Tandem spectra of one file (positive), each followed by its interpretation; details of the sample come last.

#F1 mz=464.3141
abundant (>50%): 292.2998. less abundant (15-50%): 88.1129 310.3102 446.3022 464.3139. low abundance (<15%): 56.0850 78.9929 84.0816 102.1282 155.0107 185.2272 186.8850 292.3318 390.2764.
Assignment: Composition C23H47NO6P+; not identified further. This scan alone may not settle the call. tR 1.7 min. Energy setting: 30.

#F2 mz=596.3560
abundant (>50%): 411.3477 [C25H47O4+]. less abundant (15-50%): 57.0708 [C4H9+] 71.0502 [C4H7O+] 95.0862 [C7H11+]. low abundance (<15%): 72.9211.
Assignment: Ion formula probably C28H55NO10P+. Class: Glycerophospholipids. tR 1.7 min. Energy setting: 30.

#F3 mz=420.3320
abundant (>50%): 171.1382 [C10H19O2+]. less abundant (15-50%): 57.0709 [C4H9+]. low abundance (<15%): 52.7286 54.1117 57.6405 63.4364 67.6020 71.1718 82.9317 85.3121 91.5523 115.7179.
Assignment: [M+NH4]+ of C22H42O6; a weak lead is Triethylene glycol bis(2-ethylhexanoate), CCCCC(CC)C(=O)OCCOCCOCCOC(=O)C(CC)CCCC or something close to it. tR 1.7 min. Energy setting: 30.
Chance of each structure for C22H42O6 [M+NH4]+: Triethylene glycol bis(2-ethylhexanoate), CCCCC(CC)C(=O)OCCOCCOCCOC(=O)C(CC)CCCC 0.28 | not listed 0.72

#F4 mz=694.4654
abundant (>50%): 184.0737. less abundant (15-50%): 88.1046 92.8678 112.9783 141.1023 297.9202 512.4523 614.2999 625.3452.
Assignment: Ion formula probably C35H69NO10P+. tR 1.7 min. Energy setting: 30.

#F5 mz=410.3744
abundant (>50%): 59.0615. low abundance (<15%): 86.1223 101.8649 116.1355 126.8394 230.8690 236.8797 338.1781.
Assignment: Ion formula probably C22H50NO5+. What was isolated is the M+2 isotope of that ion. tR 1.7 min. Energy setting: 30.

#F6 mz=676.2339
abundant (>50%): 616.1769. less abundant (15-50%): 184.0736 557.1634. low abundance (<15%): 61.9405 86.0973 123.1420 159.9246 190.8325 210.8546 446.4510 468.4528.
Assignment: Formula candidates: C43H34NO7+ (score 0.34, explains 64%). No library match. tR 1.8 min. Energy setting: 30.

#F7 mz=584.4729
abundant (>50%): 89.0605 [C4H9O2+] 133.0862 [C6H13O3+]. less abundant (15-50%): 50.9922 86.9465 113.9413 200.1736 211.1055 275.1033.
Assignment: Ion formula probably C30H66NO9+. tR 1.7 min. Energy setting: 30.

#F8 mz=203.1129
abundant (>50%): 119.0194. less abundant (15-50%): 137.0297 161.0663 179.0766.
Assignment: Reads as magnesium adduct ion (MgC8H19O4+). tR 1.7 min. Energy setting: 30.

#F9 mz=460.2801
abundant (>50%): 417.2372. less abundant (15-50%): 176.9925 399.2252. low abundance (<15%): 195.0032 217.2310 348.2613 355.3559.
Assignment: Composition C21H44NNaO6P+; not identified further. Another ion of the same compound would help confirm this. tR 1.6 min. Energy setting: 30.

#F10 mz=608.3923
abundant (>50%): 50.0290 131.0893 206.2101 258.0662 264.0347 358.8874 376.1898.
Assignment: Ion formula probably C30H59NO9P+. This scan alone may not settle the call. tR 1.7 min. Energy setting: 30.

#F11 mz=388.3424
abundant (>50%): 129.0547 [C6H9O3+] 370.2782. less abundant (15-50%): 57.0708 [C4H9+ (piece *CCCC)] 71.0865 [C5H11+] 101.0605 [C5H9O2+] 111.0447 [C6H7O2+] 147.0652 [C6H11O4+] 264.2370 324.2707 325.1504 328.0820 343.7973 376.4403. low abundance (<15%): 87.0269.
Assignment: Likely Di(2-ethylhexyl) adipate, CCCCC(CC)COC(=O)CCCCC(=O)OCC(CC)CCCC (C22H42O4, [M+NH4]+). Class: Fatty Acyls. This scan alone may not settle the call. tR 1.6 min. Energy setting: 30.
Chance of each structure for C22H42O4 [M+NH4]+: Di(2-ethylhexyl) adipate, CCCCC(CC)COC(=O)CCCCC(=O)OCC(CC)CCCC 0.87 | not listed 0.13

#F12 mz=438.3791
abundant (>50%): 89.0605 133.0865. less abundant (15-50%): 57.0709 [C4H9+] 239.1497 [C10H23O6+] 266.2838. low abundance (<15%): 81.0574 162.8841 166.9979 245.2637.
Assignment: C23H52NO6+; most likely C23H48O6 as [M+NH4]+. No structure assigned. Class: Organooxygen compounds. tR 1.7 min. Energy setting: 30.
Chance of each structure for C23H48O6 [M+NH4]+: 2-[2-[2-[2-(2-tridecoxyethoxy)ethoxy]ethoxy]ethoxy]ethanol, CCCCCCCCCCCCCOCCOCCOCCOCCOCCO 0.13 | CCCCCCCCCCCC(C)OCCOCCOCCOCCOCCO (in silico) 0.08 | CCCCCCCC(CCCCC)OCCOCCOCCOCCOCCO 0.03 | not listed 0.76

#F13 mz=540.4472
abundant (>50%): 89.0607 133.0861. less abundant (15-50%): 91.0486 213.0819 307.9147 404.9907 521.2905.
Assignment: C28H62NO8+; most likely C28H58O8 as [M+NH4]+. No structure assigned. tR 1.7 min. Energy setting: 30.
Chance of each structure for C28H58O8 [M+NH4]+: CCCCCCCCCCCCCCOCCOCCOCCOCCOCCOCCOCCO 0.39 | not listed 0.61

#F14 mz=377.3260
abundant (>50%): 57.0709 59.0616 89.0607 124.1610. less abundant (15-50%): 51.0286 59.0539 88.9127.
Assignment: Ion formula probably C21H45O5+. Some main peaks are unassigned, so the spectrum may be mixed. tR 1.7 min. Energy setting: 30.

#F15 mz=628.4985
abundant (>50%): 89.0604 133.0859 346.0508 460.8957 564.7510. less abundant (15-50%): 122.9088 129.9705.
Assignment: Ion formula probably C32H70NO10+. Some main peaks are unassigned, so the spectrum may be mixed. tR 1.7 min. Energy setting: 30.

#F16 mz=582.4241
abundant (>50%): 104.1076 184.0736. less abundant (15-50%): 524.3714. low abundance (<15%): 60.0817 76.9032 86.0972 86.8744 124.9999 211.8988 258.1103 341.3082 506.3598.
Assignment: Formula: undetermined. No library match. tR 1.7 min. Energy setting: 30.

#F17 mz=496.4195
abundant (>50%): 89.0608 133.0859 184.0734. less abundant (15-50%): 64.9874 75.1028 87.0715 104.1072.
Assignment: Formula: undetermined. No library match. tR 1.8 min. Energy setting: 30.

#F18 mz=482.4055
abundant (>50%): 89.0605 133.0860. less abundant (15-50%): 57.0708 [C4H9+] 71.0864 [C5H11+] 85.1021 [C6H13+] 104.1075 177.1118 283.1754. low abundance (<15%): 128.9001 237.8950 457.1648.
Assignment: Ion formula probably C25H56NO7+. tR 1.6 min. Energy setting: 30.

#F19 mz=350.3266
abundant (>50%): 89.0605 151.0964 [C6H15O4+]. less abundant (15-50%): 57.0708 [C4H9+] 62.9759 71.0864 [C5H11+] 82.0348 87.0098 109.1342 186.8850 276.2324.
Assignment: C19H44NO4+; most likely C19H40O4 as [M+NH4]+. No structure assigned. This scan alone may not settle the call. tR 1.7 min. Energy setting: 30.
Chance of each structure for C19H40O4 [M+NH4]+: 2-[2-(2-tridecoxyethoxy)ethoxy]ethanol, CCCCCCCCCCCCCOCCOCCOCCO 0.38 | 2-[2-[2-(11-methyldodecoxy)ethoxy]ethoxy]ethanol, CC(C)CCCCCCCCCCOCCOCCOCCO 0.03 | not listed 0.59

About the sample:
Organism: Homo sapiens
Instrument: Thermo Q Exactive Orbitrap
Study design: Untargeted lipidomics of whole blood from patients with maple syrup urine disease (MSUD), MSUD patients after liver transplantation, and healthy controls. The study asks how blood lipid profiles differ between these groups.
Clinical group: healthy control
Method: reversed-phase C18, positive mode
Material: whole blood
Extract: methanol
Sample metadata: chromatography: Reversed phase; Phenomenex Kinetex C18 (30 x 2.1mm,1.7um)
Dataset: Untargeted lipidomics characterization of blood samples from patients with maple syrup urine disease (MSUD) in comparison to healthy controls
